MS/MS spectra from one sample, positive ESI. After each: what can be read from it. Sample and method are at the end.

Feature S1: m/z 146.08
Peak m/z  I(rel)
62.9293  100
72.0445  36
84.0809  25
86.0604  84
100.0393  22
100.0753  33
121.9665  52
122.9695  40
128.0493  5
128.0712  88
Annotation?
Low-mass fragments fit 128.0712 C6H10NO2+, 100.0753 C5H10NO+, 100.0393 C4H6NO2+, 86.0604 C4H8NO+, 84.0809 C5H10N+, 72.0445 C3H6NO+. Often a marker: 84.0809 (lysine or pipecolate immonium); isomers are possible. Observed at 454 s.

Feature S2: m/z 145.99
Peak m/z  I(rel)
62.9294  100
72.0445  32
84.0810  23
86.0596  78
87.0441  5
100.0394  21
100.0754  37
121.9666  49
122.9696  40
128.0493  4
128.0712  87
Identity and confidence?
Unassigned. Observed at 454 s.

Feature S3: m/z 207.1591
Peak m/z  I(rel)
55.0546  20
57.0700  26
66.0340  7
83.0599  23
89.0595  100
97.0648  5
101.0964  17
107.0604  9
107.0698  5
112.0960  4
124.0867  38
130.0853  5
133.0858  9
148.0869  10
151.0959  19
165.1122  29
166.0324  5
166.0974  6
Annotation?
Low-mass fragments fit 165.1122 C7H17O4+, 148.0869 C8H10N3+, 133.0858 C6H13O3+, 124.0867 C6H10N3+, 107.0604 C6H7N2+, 101.0964 C6H13O+, 89.0595 C4H9O2+, 83.0599 C4H7N2+, 66.0340 C4H4N+, 57.0700 C4H9+. Often a marker: 89.0595 (polyethylene glycol unit); isomers are possible. Observed at 454 s.

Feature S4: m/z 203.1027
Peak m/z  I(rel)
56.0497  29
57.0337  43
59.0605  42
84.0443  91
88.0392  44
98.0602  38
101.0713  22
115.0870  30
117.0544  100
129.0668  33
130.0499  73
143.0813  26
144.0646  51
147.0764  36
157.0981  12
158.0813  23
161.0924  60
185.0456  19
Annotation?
Low-mass fragments fit 161.0924 C6H13N2O3+, 158.0813 C7H12NO3+, 147.0764 C5H11N2O3+, 143.0813 C6H11N2O2+, 130.0499 C5H8NO3+, 117.0544 C5H9O3+, 115.0870 C5H11N2O+, 101.0713 C4H9N2O+, 98.0602 C5H8NO+, 88.0392 C3H6NO2+, 84.0443 C4H6NO+, 59.0605 C2H7N2+, 57.0337 C3H5O+, 56.0497 C3H6N+. Often a marker: 84.0443 (glutamate or glutamine fragment); isomers are possible. Observed at 455 s.

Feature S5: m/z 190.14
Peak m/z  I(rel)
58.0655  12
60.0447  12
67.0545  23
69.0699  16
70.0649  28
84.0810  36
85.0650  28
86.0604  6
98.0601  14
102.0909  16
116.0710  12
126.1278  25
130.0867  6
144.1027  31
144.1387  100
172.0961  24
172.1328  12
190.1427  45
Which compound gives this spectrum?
Not annotated. Observed at 455 s.

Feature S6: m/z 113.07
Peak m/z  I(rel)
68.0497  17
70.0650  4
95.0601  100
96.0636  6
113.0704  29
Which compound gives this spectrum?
Low-mass fragments fit 95.0601 C5H7N2+, 68.0497 C4H6N+. Observed at 456 s.

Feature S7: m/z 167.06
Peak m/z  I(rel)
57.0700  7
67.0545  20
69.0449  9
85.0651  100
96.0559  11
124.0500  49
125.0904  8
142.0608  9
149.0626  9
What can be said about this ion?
Low-mass fragments fit 85.0651 C5H9O+, 57.0700 C4H9+. Observed at 456 s.

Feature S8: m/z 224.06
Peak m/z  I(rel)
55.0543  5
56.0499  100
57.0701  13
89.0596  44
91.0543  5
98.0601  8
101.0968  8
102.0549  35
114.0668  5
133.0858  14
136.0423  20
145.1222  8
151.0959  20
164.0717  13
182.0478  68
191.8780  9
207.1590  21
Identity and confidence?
Low-mass fragments fit 133.0858 C6H13O3+, 102.0549 C4H8NO2+, 98.0601 C5H8NO+, 91.0543 C7H7+, 89.0596 C4H9O2+, 57.0701 C4H9+, 56.0499 C3H6N+, 55.0543 C4H7+. Often a marker: 89.0596 (polyethylene glycol unit); isomers are possible. Observed at 456 s.

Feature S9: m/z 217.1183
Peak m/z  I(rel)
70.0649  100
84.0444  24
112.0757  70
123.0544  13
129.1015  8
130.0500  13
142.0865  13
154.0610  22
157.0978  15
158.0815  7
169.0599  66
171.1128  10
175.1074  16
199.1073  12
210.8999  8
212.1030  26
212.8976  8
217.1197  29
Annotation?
Low-mass fragments fit 171.1128 C8H15N2O2+, 158.0815 C7H12NO3+, 157.0978 C7H13N2O2+, 142.0865 C7H12NO2+, 130.0500 C5H8NO3+, 112.0757 C6H10NO+, 84.0444 C4H6NO+, 70.0649 C4H8N+. Often a marker: 84.0444 (glutamate or glutamine fragment), 70.0649 (proline immonium); isomers are possible. Observed at 457 s.

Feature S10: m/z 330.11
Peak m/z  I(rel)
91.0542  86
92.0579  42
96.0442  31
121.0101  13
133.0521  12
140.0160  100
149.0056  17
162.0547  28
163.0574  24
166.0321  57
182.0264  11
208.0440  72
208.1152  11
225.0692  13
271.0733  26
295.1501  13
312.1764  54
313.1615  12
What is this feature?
Low-mass fragments fit 96.0442 C5H6NO+, 91.0542 C7H7+. Often a marker: 91.0542 (benzyl or tropylium); isomers are possible. Observed at 457 s.

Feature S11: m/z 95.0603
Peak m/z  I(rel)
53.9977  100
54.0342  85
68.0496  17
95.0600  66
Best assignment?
Low-mass fragments fit 68.0496 C4H6N+, 54.0342 C3H4N+. Observed at 458 s.

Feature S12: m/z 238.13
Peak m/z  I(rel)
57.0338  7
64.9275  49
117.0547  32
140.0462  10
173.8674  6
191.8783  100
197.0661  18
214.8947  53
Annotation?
Low-mass fragments fit 117.0547 C5H9O3+, 57.0338 C3H5O+. Observed at 458 s.

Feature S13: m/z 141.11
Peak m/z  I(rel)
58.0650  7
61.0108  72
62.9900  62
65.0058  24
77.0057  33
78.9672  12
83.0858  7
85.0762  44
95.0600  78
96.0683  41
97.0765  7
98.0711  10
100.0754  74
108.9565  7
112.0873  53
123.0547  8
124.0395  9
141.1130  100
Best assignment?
Low-mass fragments fit 58.0650 C3H8N+. Observed at 459 s.

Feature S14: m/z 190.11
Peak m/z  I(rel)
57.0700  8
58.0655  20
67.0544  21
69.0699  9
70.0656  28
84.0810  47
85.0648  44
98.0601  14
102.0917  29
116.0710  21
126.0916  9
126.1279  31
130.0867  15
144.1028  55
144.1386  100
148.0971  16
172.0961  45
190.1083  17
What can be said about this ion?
Low-mass fragments fit 126.1279 C8H16N+, 84.0810 C5H10N+, 70.0656 C4H8N+, 69.0699 C5H9+, 67.0544 C5H7+, 58.0655 C3H8N+, 57.0700 C4H9+. Often a marker: 84.0810 (lysine or pipecolate immonium), 70.0656 (proline immonium); isomers are possible. Observed at 459 s.

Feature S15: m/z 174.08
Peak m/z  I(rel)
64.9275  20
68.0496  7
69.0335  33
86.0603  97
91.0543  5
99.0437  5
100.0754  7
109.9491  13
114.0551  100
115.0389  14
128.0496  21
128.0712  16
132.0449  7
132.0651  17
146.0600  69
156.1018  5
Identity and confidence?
Low-mass fragments fit 128.0496 C9H6N+, 100.0754 C5H10NO+, 68.0496 C4H6N+. Observed at 459 s.

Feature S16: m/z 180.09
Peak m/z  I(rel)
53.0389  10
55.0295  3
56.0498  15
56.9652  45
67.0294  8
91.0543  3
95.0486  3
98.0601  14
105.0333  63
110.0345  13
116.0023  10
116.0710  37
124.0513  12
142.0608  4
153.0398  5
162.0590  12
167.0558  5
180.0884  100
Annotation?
Low-mass fragments fit 67.0294 C3H3N2+, 56.0498 C3H6N+, 55.0295 C2H3N2+. Observed at 460 s.

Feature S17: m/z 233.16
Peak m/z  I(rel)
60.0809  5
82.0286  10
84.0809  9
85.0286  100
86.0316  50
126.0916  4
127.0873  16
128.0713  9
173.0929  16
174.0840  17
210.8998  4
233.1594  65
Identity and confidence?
Low-mass fragments fit 84.0809 C5H10N+. Observed at 461 s.

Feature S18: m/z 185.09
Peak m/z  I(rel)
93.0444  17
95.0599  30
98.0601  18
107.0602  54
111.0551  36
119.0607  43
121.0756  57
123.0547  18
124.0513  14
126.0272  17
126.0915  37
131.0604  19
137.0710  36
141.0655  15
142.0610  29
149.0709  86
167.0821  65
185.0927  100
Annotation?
Low-mass fragments fit 142.0610 C5H8N3O2+, 141.0655 C6H9N2O2+, 121.0756 C7H9N2+, 111.0551 C5H7N2O+, 107.0602 C6H7N2+, 95.0599 C5H7N2+, 93.0444 C5H5N2+. Observed at 461 s.

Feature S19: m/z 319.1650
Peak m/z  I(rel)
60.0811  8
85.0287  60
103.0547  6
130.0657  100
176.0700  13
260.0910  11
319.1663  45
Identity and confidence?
Low-mass fragments fit 130.0657 C9H8N+, 103.0547 C8H7+, 85.0287 C4H5O2+, 60.0811 C3H10N+. Often a marker: 130.0657 (indole methylene), 85.0287 (the acylcarnitine marker); isomers are possible. Observed at 461 s.

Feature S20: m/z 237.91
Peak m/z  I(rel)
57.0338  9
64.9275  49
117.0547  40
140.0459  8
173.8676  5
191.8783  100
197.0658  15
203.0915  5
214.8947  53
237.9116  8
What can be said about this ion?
Reads as inorganic or metal-containing ion. Observed at 462 s.

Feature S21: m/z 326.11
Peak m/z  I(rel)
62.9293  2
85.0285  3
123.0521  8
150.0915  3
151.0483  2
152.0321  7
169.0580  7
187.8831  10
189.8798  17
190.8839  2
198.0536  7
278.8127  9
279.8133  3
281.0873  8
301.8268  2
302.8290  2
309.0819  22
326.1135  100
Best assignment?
Low-mass fragments fit 150.0915 C9H12NO+, 85.0285 C4H5O2+. Observed at 462 s.

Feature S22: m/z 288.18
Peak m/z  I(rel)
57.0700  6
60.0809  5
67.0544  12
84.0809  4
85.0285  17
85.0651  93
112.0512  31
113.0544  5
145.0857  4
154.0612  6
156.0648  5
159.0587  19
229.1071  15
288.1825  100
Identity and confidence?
Low-mass fragments fit 85.0651 C5H9O+, 85.0285 C4H5O2+, 67.0544 C5H7+, 60.0809 C3H10N+, 57.0700 C4H9+. Often a marker: 85.0285 (the acylcarnitine marker); isomers are possible. Observed at 463 s.

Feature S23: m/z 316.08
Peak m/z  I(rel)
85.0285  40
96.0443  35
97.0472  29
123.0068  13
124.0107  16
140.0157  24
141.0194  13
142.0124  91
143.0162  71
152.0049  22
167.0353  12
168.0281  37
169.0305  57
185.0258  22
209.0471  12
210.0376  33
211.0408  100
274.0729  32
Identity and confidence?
Low-mass fragments fit 96.0443 C5H6NO+, 85.0285 C4H5O2+. Observed at 463 s.

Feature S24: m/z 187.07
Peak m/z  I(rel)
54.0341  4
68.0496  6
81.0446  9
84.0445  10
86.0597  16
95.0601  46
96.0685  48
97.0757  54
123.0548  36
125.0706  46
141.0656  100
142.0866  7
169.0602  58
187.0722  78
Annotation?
Low-mass fragments fit 141.0656 C6H9N2O2+, 125.0706 C6H9N2O+, 97.0757 C5H9N2+, 95.0601 C5H7N2+, 86.0597 C4H8NO+, 84.0445 C4H6NO+, 81.0446 C4H5N2+, 68.0496 C4H6N+. Observed at 463 s.

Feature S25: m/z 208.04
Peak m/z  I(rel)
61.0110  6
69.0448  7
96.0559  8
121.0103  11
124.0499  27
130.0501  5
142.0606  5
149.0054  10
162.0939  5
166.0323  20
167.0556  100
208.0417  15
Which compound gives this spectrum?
Low-mass fragments fit 96.0559 C4H6N3+, 69.0448 C3H5N2+. Observed at 464 s.

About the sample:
Organism or sample type: Homo sapiens
Mass spectrometer: Q Exactive
Preparation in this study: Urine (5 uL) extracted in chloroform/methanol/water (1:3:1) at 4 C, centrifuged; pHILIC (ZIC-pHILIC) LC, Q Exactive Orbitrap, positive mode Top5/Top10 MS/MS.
Method: pHILIC, Q Exactive, positive mode MS/MS
Material: urine
Clinical group: resistant hypertension patients
Smoking: NonSmoker
Extract: chloroform/methanol/water (1:3:1)
Data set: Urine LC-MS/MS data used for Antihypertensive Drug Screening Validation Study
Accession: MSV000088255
